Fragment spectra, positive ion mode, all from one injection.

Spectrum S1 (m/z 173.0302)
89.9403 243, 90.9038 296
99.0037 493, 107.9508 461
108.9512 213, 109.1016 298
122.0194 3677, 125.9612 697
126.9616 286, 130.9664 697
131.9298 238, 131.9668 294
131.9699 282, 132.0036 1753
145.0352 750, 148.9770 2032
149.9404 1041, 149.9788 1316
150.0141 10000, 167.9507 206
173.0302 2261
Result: Likely inorganic or metal-containing ion. A better scan would help confirm this. tR 309 s.

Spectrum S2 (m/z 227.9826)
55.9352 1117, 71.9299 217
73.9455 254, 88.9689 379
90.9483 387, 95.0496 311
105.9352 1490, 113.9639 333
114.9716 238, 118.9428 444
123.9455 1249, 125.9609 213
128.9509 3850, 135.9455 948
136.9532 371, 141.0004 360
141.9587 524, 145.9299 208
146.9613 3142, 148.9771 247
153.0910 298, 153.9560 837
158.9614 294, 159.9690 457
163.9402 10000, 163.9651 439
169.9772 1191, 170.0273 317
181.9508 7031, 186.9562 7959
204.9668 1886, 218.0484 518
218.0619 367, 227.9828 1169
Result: Likely inorganic or metal-containing ion. tR 317 s.

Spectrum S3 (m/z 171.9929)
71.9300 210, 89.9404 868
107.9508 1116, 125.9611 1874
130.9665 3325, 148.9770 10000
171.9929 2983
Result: Likely inorganic or metal-containing ion. tR 313 s.

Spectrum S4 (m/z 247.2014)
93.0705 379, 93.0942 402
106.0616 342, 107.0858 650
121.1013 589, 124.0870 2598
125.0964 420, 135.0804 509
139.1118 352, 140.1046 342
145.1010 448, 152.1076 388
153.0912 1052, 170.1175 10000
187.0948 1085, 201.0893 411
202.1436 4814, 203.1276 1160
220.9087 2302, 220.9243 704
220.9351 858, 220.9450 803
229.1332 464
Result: Ion formula probably C12H27N2O3+. This ion alone may not settle the call. tR 315 s.
Assigned peaks: m/z 107.0858 C8H11+; m/z 121.1013 C9H13+; m/z 125.0964 C8H13O+; m/z 135.0804 C9H11O+; m/z 170.1175 C9H16NO2+ (loss of C3H11NO); m/z 202.1436 C10H20NO3+ (loss of C2H7N)

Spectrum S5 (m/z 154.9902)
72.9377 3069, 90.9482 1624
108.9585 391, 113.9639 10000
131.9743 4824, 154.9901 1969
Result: Likely inorganic or metal-containing ion. tR 311 s.

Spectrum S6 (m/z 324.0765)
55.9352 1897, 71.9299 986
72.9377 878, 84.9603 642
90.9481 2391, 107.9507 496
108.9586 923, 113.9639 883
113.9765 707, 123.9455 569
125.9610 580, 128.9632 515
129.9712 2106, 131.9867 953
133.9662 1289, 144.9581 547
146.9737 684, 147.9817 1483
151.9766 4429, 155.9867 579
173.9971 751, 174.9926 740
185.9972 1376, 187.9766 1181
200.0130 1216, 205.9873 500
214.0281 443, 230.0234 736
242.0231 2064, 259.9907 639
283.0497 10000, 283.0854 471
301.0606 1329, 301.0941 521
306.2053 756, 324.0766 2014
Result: Likely iron adduct ion: FeC13H20N2O4+. tR 314 s.

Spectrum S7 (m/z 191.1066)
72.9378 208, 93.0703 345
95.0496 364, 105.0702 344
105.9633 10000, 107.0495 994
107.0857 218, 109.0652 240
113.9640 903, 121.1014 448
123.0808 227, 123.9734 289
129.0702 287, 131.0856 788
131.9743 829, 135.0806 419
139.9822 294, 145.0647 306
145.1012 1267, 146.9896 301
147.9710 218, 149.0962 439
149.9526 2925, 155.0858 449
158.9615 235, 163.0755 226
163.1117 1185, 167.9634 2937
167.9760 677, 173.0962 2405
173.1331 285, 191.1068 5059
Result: Ion formula probably C12H15O2+. Some main peaks are unassigned, so the spectrum may be mixed. tR 313 s.

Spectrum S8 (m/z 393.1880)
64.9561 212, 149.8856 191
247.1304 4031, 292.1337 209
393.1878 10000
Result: C19H30NaO7+; most likely C19H30O7 as [M+Na]+. No structure assigned. tR 310 s.
Assigned peaks: m/z 247.1304 C13H20NaO3+; m/z 393.1878 precursor

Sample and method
Source given for the study: environmental samples
Material: algae extract
Extract: PPL solid-phase extraction
Method: laboratory 8
Dataset: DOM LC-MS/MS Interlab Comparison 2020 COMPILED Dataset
